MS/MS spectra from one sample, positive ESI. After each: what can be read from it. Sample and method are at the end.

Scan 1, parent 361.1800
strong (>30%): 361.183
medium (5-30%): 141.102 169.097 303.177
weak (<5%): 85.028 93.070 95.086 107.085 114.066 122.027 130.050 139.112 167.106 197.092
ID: By mass alone: 169.097 C8H13N2O2+, 141.102 C7H13N2O+, 139.112 C9H15O+, 130.050 C5H8NO3+, 114.066 C4H8N3O+, 107.085 C8H11+, 95.086 C7H11+, 93.070 C7H9+, 85.028 C4H5O2+. No formula scored well. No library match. It comes off at 179 s.

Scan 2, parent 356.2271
strong (>30%): 103.039 [C4H7O3+] 147.065 [C6H11O4+]
medium (5-30%): 85.028 [C4H5O2+] 87.044 [C4H7O2+] 107.070 [C4H11O3+] 119.070 [C5H11O3+] 205.107
weak (<5%): 89.060 114.066 131.049 135.117 217.160
ID: C15H34NO8+; most likely C15H30O8 as [M+NH4]+. No structure assigned. It comes off at 181 s.

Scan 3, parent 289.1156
strong (>30%): 85.029 [C4H5O2+] 129.055 [C6H9O3+] 130.050 [C5H8NO3+] 133.101 [C10H13+] 171.116 175.112 [C12H15O+] 189.127 193.122 [C12H17O2+] 199.111 217.122 235.133 253.143
medium (5-30%): 81.070 [C6H9+] 157.101 [C12H13+]
ID: C13H18N2NaO4+; most likely C13H18N2O4 as [M+Na]+. No structure assigned. This scan alone may not settle the call. It comes off at 181 s.

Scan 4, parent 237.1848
strong (>30%): 81.070 [C6H9+] 95.085 [C7H11+] 109.101 [C8H13+] 121.101 [C9H13+] 237.184 [C15H25O2+ precursor]
medium (5-30%): 69.070 [C5H9+] 93.070 [C7H9+] 97.101 [C7H13+] 107.085 [C8H11+] 123.116 [C9H15+] 137.133 [C10H17+] 177.164 [C13H21+] 177.967 193.120
ID: C15H25O2+; most likely C15H24O2 as [M+H]+. No structure assigned. It comes off at 186 s.

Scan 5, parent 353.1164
strong (>30%): 85.028 [C4H5O2+] 133.101 [C10H13+] 142.032 [C6H8NOS+] 170.027 [C7H8NO2S+]
medium (5-30%): 60.081 [C3H10N+] 61.040 91.054 [C7H7+] 105.070 [C8H9+] 120.081 [C8H10N+] 147.117 [C11H15+] 160.043 [C6H10NO2S+] 175.112 [C12H15O+] 289.100 [C15H17N2O2S+] 336.217
ID: Composition C16H21N2O5S+; not identified further. This scan alone may not settle the call. It comes off at 192 s.
Possible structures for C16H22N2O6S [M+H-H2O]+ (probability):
O=C(O)CCC(O)NC(CS)C(=O)NC(Cc1ccccc1)C(=O)O (in silico): 0.10
none of these: 0.90

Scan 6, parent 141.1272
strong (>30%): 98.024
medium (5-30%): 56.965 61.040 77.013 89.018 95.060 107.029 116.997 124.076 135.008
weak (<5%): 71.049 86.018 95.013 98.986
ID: C9H17O+; most likely C9H16O as [M+H]+. No structure assigned. Some main peaks are unassigned, so the spectrum may be mixed. It comes off at 193 s.

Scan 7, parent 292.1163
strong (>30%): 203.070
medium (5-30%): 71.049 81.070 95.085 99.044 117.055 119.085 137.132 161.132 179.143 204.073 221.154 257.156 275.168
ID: By mass alone: 161.132 C12H17+, 137.132 C10H17+, 119.085 C9H11+, 117.055 C5H9O3+, 99.044 C5H7O2+, 95.085 C7H11+, 81.070 C6H9+, 71.049 C4H7O+. No formula scored well. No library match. It comes off at 203 s.

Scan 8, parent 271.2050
strong (>30%): 81.070 [C6H9+] 84.044 93.070 [C7H9+] 107.085 [C8H11+] 109.101 [C8H13+] 119.086 [C9H11+] 121.101 [C9H13+] 125.096 [C8H13O+] 130.050 147.117 [C11H15+] 161.096 [C11H13O+] 235.169 253.196 [C19H25+] 271.205 [C19H27O+ precursor]
ID: Ion formula probably C19H27O+. It comes off at 213 s.

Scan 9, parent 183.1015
strong (>30%): 95.085 [C7H11+] 109.101 [C8H13+] 113.964 119.086 [C9H11+] 131.974 137.096 [C9H13O+] 165.091 [C10H13O2+] 181.051
medium (5-30%): 67.055 [C5H7+] 69.034 [C4H5O+] 93.070 [C7H9+] 140.041 159.969 183.100 [C10H15O3+ precursor]
ID: C10H15O3+; most likely C10H14O3 as [M+H]+. No structure assigned. It comes off at 215 s.

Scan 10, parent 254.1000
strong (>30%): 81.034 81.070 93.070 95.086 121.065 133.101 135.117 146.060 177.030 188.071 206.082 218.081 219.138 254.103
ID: By mass alone: 95.086 C7H11+, 93.070 C7H9+, 81.070 C6H9+, 81.034 C5H5O+. No formula scored well. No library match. It comes off at 223 s.

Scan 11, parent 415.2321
strong (>30%): 149.023 [C8H5O3+]
medium (5-30%): 81.070 [C6H9+] 85.028 [C4H5O2+] 95.085 [C7H11+] 107.086 [C8H11+] 109.101 [C8H13+] 119.086 [C9H11+] 121.101 [C9H13+] 123.116 [C9H15+] 135.117 [C10H15+] 149.133 [C11H17+] 221.191 [C15H25O+] 223.097 [C12H15O4+] 239.162
ID: Ion formula probably C21H35O8+. It comes off at 224 s.

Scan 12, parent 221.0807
strong (>30%): 69.070 [C5H9+] 105.033 [C7H5O+] 121.101 [C9H13+] 139.112 157.122 221.081 [C12H13O4+ precursor]
medium (5-30%): 81.070 [C6H9+] 105.070 [C8H9+] 119.085 [C9H11+] 133.065 [C9H9O+] 161.132 177.054 [C10H9O3+] 194.092 203.070 [C12H11O3+]
ID: Composition C12H13O4+; not identified further. It comes off at 227 s.

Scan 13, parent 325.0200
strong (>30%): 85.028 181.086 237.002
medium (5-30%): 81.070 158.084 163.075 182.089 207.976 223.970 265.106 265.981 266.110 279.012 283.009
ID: By mass alone: 85.028 C4H5O2+, 81.070 C6H9+. No formula scored well. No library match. It comes off at 231 s.

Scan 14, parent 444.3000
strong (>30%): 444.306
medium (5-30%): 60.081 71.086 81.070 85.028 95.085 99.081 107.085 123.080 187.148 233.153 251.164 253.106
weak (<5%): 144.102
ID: By mass alone: 144.102 C7H14NO2+, 123.080 C8H11O+, 107.085 C8H11+, 99.081 C6H11O+, 95.085 C7H11+, 85.028 C4H5O2+, 81.070 C6H9+, 71.086 C5H11+, 60.081 C3H10N+. Possible markers: 85.028 (the acylcarnitine marker). Formula candidates: C20H48NO5P2+ (92% of fragment height). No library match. It comes off at 232 s.

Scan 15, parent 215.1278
strong (>30%): 72.081 107.085 [C8H11+] 109.101 [C8H13+] 133.101 [C10H13+] 151.112 [C10H15O+]
medium (5-30%): 67.054 [C5H7+] 81.070 [C6H9+] 83.049 [C5H7O+] 91.054 [C7H7+] 93.070 [C7H9+] 95.086 [C7H11+] 105.070 [C8H9+] 113.964 161.133
ID: C11H19O4+; most likely C11H18O4 as [M+H]+. No structure assigned. It comes off at 241 s.

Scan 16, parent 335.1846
strong (>30%): 85.028 [C4H5O2+] 162.022 197.081 [C10H13O4+]
medium (5-30%): 81.070 [C6H9+] 91.054 [C7H7+] 93.070 [C7H9+] 95.085 [C7H11+] 122.027 123.117 [C9H15+] 130.050 147.117 [C11H15+] 151.112 [C10H15O+] 164.037 237.112 [C13H17O4+]
ID: C19H27O5+; most likely C19H26O5 as [M+H]+. No structure assigned. It comes off at 243 s.
Possible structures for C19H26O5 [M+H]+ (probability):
COc1c(O)c(C)c(CC=C(C)CCC=C(C)C=O)c(O)c1OC (in silico): 0.15
none of these: 0.85

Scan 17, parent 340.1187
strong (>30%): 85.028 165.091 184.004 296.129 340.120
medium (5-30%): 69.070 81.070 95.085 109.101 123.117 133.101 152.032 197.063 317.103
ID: Losses from the precursor: CO2 to 296.129. By mass alone: 133.101 C10H13+, 123.117 C9H15+, 109.101 C8H13+, 95.085 C7H11+, 85.028 C4H5O2+, 81.070 C6H9+, 69.070 C5H9+. No formula scored well. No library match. It comes off at 246 s.

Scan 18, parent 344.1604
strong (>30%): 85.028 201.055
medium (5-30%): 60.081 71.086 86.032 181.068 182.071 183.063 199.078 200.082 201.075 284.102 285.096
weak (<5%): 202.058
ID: Formula candidates: C18H22N3O4+ (74% of fragment height). If right, neutral C18H21N3O4, [M+H]+. Assuming C18H22N3O4+: assigned ions: 284.102 C15H14N3O3+, 201.055 C12H9O3+, 200.082 C11H10N3O+, 182.071 C11H8N3+, 85.028 C4H5O2+, 71.086 C5H11+, 60.081 C3H10N+. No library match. It comes off at 258 s.

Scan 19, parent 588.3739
strong (>30%): 355.264 499.304 [C30H43O6+]
medium (5-30%): 119.085 [C9H11+] 147.116 [C11H15+] 159.118 [C12H15+] 213.163 [C16H21+] 319.243 [C24H31+] 335.237 337.253 356.266 357.267 373.273 500.309 517.314 [C30H45O7+]
ID: [M+NH4]+ of C30H50O10; best candidate, uncertain: CC(CCC(=O)OCC(=O)C(O)C(O)C(O)CO)C1CCC2C3C(O)CC4CC(O)CCC4(C)C3CC(O)C12C. It comes off at 260 s.
Possible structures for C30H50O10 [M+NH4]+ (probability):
CC(CCC(=O)OCC(=O)C(O)C(O)C(O)CO)C1CCC2C3C(O)CC4CC(O)CCC4(C)C3CC(O)C12C: 0.52
beta-galactosyl-cholate, CC(CCC(=O)OC1OC(CO)C(O)C(O)C1O)C1CCC2C3C(O)CC4CC(O)CCC4(C)C3CC(O)C12C: 0.04
none of these: 0.44

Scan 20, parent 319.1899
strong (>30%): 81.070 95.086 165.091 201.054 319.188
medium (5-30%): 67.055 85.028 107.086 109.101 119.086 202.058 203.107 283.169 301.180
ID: Losses from the precursor: H2O to 301.180, 2 H2O to 283.169. Formula candidates: C19H27O4+ (77% of fragment height). Assuming C19H27O4+: main product ions: 301.180 C19H25O3+, 283.169 C19H23O2+, 203.107 C13H15O2+, 165.091 C10H13O2+, 119.086 C9H11+, 109.101 C8H13+, 107.086 C8H11+, 95.086 C7H11+, 85.028 C4H5O2+, 81.070 C6H9+, 67.055 C5H7+. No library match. It comes off at 261 s.

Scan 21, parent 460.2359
strong (>30%): 79.054 [C6H7+] 81.070 [C6H9+] 93.070 [C7H9+] 95.086 [C7H11+] 105.070 [C8H9+] 115.058 [C6H11S+] 119.086 [C9H11+] 121.101 [C9H13+] 133.101 [C10H13+] 161.133 [C12H17+] 189.163 [C14H21+] 207.101 [C12H15O3+] 281.156 [C16H25O2S+] 442.225 [C22H36NO6S+]
ID: Ion formula probably C22H38NO7S+. It comes off at 263 s.

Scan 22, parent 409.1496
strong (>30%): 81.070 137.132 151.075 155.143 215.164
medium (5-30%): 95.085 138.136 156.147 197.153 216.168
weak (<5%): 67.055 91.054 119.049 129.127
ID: Formula candidates: C20H25O9+ (83% of fragment height). If right, neutral C20H24O9, [M+H]+. Assuming C20H25O9+: fragments: 197.153 C12H21O2+, 155.143 C10H19O+, 151.075 C9H11O2+, 137.132 C10H17+, 129.127 C8H17O+, 119.049 C8H7O+, 95.085 C7H11+, 91.054 C7H7+, 81.070 C6H9+, 67.055 C5H7+. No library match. It comes off at 265 s.

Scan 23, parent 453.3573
strong (>30%): 81.070 [C6H9+] 107.085 [C8H11+] 109.101 [C8H13+] 127.111 [C8H15O+] 223.170 [C14H23O2+] 363.304 [C27H39+] 381.316 [C27H41O+] 399.327 [C27H43O2+]
medium (5-30%): 95.085 [C7H11+] 145.101 [C11H13+] 159.117 [C12H15+] 213.164 [C16H21+] 253.194 255.211
ID: C27H49O5+; most likely C27H48O5 as [M+H]+. No structure assigned. Class: Steroids and steroid derivatives. It comes off at 273 s.
Possible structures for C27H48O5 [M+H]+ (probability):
5b-Cholestane-3a,7a,12a,24,25-pentol, CC(CCC(O)C(C)(C)O)C1CCC2C3C(O)CC4CC(O)CCC4(C)C3CC(O)C12C: 0.16
5b-Cholestane-3a,7a,12a,23R,25-pentol, CC(CC(O)CC(C)(C)O)C1CCC2C3C(O)CC4CC(O)CCC4(C)C3CC(O)C12C: 0.06
5alpha-cholestan-3beta,6alpha,8beta,15alpha,24S-triol, CC(C)C(O)CCC(C)C1CC(O)C2C1(C)CCC1C3(C)CCC(O)CC3C(O)CC12O: 0.04
5beta-Bufol, CC(CCCC(C)(O)CO)C1CCC2C3C(O)CC4CC(O)CCC4(C)C3CC(O)C12C: 0.04
CC(CCCC(C)(O)CO)C1CCC2C3C(O)C(O)C4CC(O)CCC4(C)C3CCC12C: 0.03
none of these: 0.67

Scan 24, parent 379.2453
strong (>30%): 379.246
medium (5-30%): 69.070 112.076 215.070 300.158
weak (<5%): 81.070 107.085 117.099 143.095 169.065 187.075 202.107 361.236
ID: By mass alone: 112.076 C6H10NO+, 107.085 C8H11+, 81.070 C6H9+, 69.070 C5H9+. No formula scored well. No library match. It comes off at 278 s.

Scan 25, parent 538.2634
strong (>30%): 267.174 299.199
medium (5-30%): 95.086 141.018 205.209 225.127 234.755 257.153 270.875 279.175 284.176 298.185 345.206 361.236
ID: C27H40NO10+; most likely C27H36O10 as [M+NH4]+. No structure assigned. It comes off at 292 s.

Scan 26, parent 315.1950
strong (>30%): 149.060 [C9H9O2+]
medium (5-30%): 81.070 [C6H9+] 84.960 85.028 [C4H5O2+] 95.085 [C7H11+] 100.039 105.034 [C7H5O+] 123.117 [C9H15+] 136.089 232.929 248.890 250.940 255.158 315.194 [C20H27O3+ precursor]
ID: C20H27O3+; most likely C20H26O3 as [M+H]+. No structure assigned. It comes off at 299 s.
Possible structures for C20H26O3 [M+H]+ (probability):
Estradiol acetate, CC(=O)Oc1ccc2c(c1)CCC1C2CCC2(C)C(O)CCC12: 0.34
4-Oxoretinoic acid, CC(C=CC1=C(C)C(=O)CCC1(C)C)=CC=CC(C)=CC(=O)O: 0.14
none of these: 0.52

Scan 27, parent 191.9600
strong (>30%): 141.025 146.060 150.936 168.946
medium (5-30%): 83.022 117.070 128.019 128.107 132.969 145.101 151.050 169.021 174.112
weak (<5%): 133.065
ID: No formula scored well. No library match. It comes off at 305 s.

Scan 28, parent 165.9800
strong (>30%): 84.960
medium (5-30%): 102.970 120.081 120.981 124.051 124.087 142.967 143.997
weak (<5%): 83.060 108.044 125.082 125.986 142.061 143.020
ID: Reads as inorganic or metal-containing ion. It comes off at 351 s.

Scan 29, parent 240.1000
strong (>30%): 114.066 [C4H8N3O+] 240.098 [C10H14N3O4+ precursor]
medium (5-30%): 70.065 [C4H8N+] 89.060 [C4H9O2+] 105.034 [C7H5O+] 134.096 [C9H12N+] 140.046 [C5H6N3O2+] 158.969 161.052 165.103 [C9H13N2O+] 176.980 194.093 [C9H12N3O2+] 212.103 [C9H14N3O3+] 222.088 [C10H12N3O3+]
ID: C10H14N3O4+; most likely C10H13N3O4 as [M+H]+. No structure assigned. It comes off at 354 s.

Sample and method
Sample origin: Homo sapiens
Mass spectrometer: Q Exactive
Preparation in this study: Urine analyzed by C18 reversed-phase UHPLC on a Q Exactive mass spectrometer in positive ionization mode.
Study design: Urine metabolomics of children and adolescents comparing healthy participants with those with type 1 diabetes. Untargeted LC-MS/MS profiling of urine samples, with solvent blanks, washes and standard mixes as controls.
This injection: material: urine; method: C18 RP-UHPLC positive mode, Q Exactive; clinical group: type 1 diabetes
Data set: SEED Grants - - Urine
